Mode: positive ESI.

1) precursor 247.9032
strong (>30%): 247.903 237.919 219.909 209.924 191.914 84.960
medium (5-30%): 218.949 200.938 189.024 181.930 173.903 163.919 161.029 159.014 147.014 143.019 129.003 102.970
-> Reads as inorganic or metal-containing ion. (p = 0.80). Elutes at 14 s.

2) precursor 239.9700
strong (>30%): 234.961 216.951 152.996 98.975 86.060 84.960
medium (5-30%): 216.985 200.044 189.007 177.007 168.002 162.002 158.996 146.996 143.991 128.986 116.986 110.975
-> Not annotated. Elutes at 15 s.

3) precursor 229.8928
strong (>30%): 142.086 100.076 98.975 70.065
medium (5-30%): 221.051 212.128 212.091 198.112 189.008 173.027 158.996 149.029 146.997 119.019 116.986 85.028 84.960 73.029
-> Unknown. Elutes at 16 s.

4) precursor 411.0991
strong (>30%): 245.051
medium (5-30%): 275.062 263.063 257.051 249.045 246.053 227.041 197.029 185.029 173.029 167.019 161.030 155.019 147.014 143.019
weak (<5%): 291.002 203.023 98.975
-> Candidate ion formulas, none certain: C19H18F3N2O3S+ 0.17. Elutes at 18 s.

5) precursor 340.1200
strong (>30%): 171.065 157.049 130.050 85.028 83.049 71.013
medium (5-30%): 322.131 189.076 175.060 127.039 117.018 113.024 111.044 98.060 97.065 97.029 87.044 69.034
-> Candidate ion formulas, none certain: C16H22NO5S+ 0.51. If right, neutral C16H21NO5S, [M+H]+. Assuming C16H22NO5S+: assigned ions: 189.076 C8H13O5+, 175.060 C7H11O5+, 171.065 C8H11O4+, 157.049 C7H9O4+, 130.050 C5H8NO3+, 127.039 C6H7O3+, 117.018 C4H5O4+, 113.024 C5H5O3+, 111.044 C6H7O2+, 98.060 C5H8NO+, 97.065 C6H9O+, 97.029 C5H5O2+, 87.044 C4H7O2+, 85.028 C4H5O2+, 83.049 C5H7O+, 71.013 C3H3O2+, 69.034 C4H5O+. Elutes at 20 s.

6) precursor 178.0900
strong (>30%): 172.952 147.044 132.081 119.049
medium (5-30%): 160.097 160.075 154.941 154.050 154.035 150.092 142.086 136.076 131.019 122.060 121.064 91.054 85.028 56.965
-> No confident match or formula. Elutes at 22 s.

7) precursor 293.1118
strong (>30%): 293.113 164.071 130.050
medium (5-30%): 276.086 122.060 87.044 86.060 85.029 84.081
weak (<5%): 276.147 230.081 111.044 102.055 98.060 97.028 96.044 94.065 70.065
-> Candidate ion formulas, none certain: C14H17N2O5+ 0.82. If right, neutral C14H16N2O5, [M+H]+. Assuming C14H17N2O5+: peaks explained: 276.086 C14H14NO5+, 230.081 C13H12NO3+, 164.071 C9H10NO2+, 130.050 C5H8NO3+, 122.060 C7H8NO+, 102.055 C4H8NO2+, 87.044 C4H7O2+, 86.060 C4H8NO+, 85.029 C4H5O2+, 84.081 C5H10N+. Precursor loses NH3 to 276.086, C5H7NO3 to 164.071. Elutes at 24 s.

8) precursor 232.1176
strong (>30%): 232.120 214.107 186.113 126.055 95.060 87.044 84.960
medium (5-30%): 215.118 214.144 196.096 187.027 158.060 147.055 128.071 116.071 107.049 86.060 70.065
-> Precursor loses H2O to 214.107, CH2O2 to 186.113, C6H10O4 to 86.060, C6H10O5 to 70.065. Small ions: 128.071 C6H10NO2+, 126.055 C6H8NO2+, 116.071 C5H10NO2+, 95.060 C5H7N2+, 87.044 C4H7O2+, 86.060 C4H8NO+, 70.065 C4H8N+. Elutes at 25 s.

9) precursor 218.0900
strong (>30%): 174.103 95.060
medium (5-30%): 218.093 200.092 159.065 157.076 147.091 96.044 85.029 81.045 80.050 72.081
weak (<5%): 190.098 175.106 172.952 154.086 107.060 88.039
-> Small ions: 147.091 C9H11N2+, 96.044 C5H6NO+, 95.060 C5H7N2+, 85.029 C4H5O2+, 81.045 C4H5N2+, 80.050 C5H6N+, 72.081 C4H10N+. Elutes at 25 s.

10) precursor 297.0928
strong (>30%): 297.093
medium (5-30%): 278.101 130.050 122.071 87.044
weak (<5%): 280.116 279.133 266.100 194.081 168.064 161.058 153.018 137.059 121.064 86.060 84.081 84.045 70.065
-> Small ions: 130.050 C5H8NO3+, 121.064 C8H9O+, 87.044 C4H7O2+, 86.060 C4H8NO+, 84.081 C5H10N+, 84.045 C4H6NO+, 70.065 C4H8N+. Elutes at 26 s.

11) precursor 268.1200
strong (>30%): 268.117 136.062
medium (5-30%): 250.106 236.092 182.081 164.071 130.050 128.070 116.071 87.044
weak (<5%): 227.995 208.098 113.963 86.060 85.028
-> Small ions: 136.062 C5H6N5+, 130.050 C5H8NO3+, 116.071 C5H10NO2+, 87.044 C4H7O2+. Elutes at 27 s.

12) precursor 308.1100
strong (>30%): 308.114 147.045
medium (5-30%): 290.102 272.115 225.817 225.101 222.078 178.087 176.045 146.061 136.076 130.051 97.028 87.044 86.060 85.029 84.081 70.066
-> Small ions: 97.028 C5H5O2+, 87.044 C4H7O2+, 86.060 C4H8NO+, 85.029 C4H5O2+, 84.081 C5H10N+. Elutes at 28 s.

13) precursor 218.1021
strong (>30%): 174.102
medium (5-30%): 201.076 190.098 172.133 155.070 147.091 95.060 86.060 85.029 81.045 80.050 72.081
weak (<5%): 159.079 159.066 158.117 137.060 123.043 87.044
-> Ion formula probably C9H16NO5+. Elutes at 29 s.

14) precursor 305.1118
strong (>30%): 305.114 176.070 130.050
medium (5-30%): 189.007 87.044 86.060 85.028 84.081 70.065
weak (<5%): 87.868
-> Candidate ion formulas, none certain: C15H17N2O5+ 0.32. Precursor loses C5H7NO3 to 176.070. Small ions: 130.050 C5H8NO3+, 87.044 C4H7O2+, 86.060 C4H8NO+, 85.028 C4H5O2+, 84.081 C5H10N+, 70.065 C4H8N+. Elutes at 29 s.

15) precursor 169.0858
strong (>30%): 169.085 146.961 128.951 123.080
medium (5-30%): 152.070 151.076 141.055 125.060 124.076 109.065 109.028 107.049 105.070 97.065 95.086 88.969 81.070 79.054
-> Composition C9H13O3+; not identified further. Elutes at 30 s.

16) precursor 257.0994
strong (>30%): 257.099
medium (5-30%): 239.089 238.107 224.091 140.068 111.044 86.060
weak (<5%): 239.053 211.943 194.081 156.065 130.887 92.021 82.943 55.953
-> Precursor loses H2O to 239.089. Small ions: 86.060 C4H8NO+. Elutes at 31 s.

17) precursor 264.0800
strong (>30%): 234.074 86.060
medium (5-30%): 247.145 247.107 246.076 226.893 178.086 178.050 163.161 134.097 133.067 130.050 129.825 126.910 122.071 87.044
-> Small ions: 86.060 C4H8NO+. Elutes at 31 s.

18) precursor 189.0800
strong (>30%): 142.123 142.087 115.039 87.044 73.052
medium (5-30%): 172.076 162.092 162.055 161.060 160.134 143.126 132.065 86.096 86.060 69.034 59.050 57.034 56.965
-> Small ions: 86.096 C5H12N+, 86.060 C4H8NO+, 69.034 C4H5O+, 59.050 C3H7O+, 57.034 C3H5O+. Elutes at 32 s.

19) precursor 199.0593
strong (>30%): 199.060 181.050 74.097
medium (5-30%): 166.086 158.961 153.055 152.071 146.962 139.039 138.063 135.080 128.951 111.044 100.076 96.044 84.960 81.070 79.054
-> Ion formula probably C9H11O5+. Elutes at 32 s.

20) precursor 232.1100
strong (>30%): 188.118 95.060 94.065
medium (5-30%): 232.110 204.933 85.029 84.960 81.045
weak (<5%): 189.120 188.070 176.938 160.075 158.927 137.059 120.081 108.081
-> Small ions: 95.060 C5H7N2+, 94.065 C6H8N+, 85.029 C4H5O2+, 81.045 C4H5N2+. Elutes at 36 s.

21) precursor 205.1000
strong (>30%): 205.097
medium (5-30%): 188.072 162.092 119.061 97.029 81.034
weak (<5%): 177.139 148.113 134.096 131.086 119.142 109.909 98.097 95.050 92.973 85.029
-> Small ions: 98.097 C6H12N+, 85.029 C4H5O2+. Elutes at 36 s.

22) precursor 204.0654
strong (>30%): 204.065 [C11H10NO3+ (precursor)]
medium (5-30%): 120.081 [C8H10N+ loss of C3O3] 114.055 109.028 [C6H5O2+ loss of C5H5NO] 96.045 [C5H6NO+ loss of C6H4O2]
weak (<5%): 176.071 [C10H10NO2+ loss of CO] 157.141 138.054 [C7H8NO2+ loss of C4H2O] 137.856 126.055 110.019 97.029 [C5H5O2+ loss of C6H5NO] 86.083 85.029 [C4H5O2+ loss of C7H5NO] 82.877
-> Ion formula probably C11H10NO3+. (p = 0.79). Elutes at 37 s.

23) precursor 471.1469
strong (>30%): 471.147 [C19H28NaO12+ (precursor)]
medium (5-30%): 309.093 203.053 [C6H12NaO6+] 147.044 [C9H7O2+]
weak (<5%): 456.105 294.270 291.330 195.101 [C11H15O3+] 101.857 84.882 61.047
-> Ion formula probably C19H28NaO12+. (p = 0.82). Elutes at 37 s.
Chance of each structure for C19H28O12 [M+Na]+: 0.12 COc1cccc(OC2OC(CO)C(OC3OC(CO)C(O)C(O)C3O)C(O)C2O)c1; 0.06 COC(=O)C1=COC(OC2OC(CO)C(O)C(O)C2O)C2C1CCC2(O)COC(C)=O; 0.03 OCc1ccccc1OC1OC(CO)C(O)C(O)C1OC1OC(CO)C(O)C(O)C1O; 0.79 none of these

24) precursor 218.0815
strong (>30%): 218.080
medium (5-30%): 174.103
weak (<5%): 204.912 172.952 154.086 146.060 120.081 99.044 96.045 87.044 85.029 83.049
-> Small ions: 120.081 C8H10N+, 99.044 C5H7O2+, 96.045 C5H6NO+, 85.029 C4H5O2+, 83.049 C5H7O+. Elutes at 38 s.

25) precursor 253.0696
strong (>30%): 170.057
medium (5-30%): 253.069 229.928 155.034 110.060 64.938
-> Candidate ion formulas, none certain: C12H13O6+ 0.18. Small ions: 155.034 C7H7O4+, 110.060 C6H8NO+. Elutes at 49 s.

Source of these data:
Instrument: Q Exactive
Preparation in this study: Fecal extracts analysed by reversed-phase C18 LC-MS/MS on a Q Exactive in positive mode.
Sample metadata: run type: medium control
Project: ONR Primary - Rat - fecal
Accession: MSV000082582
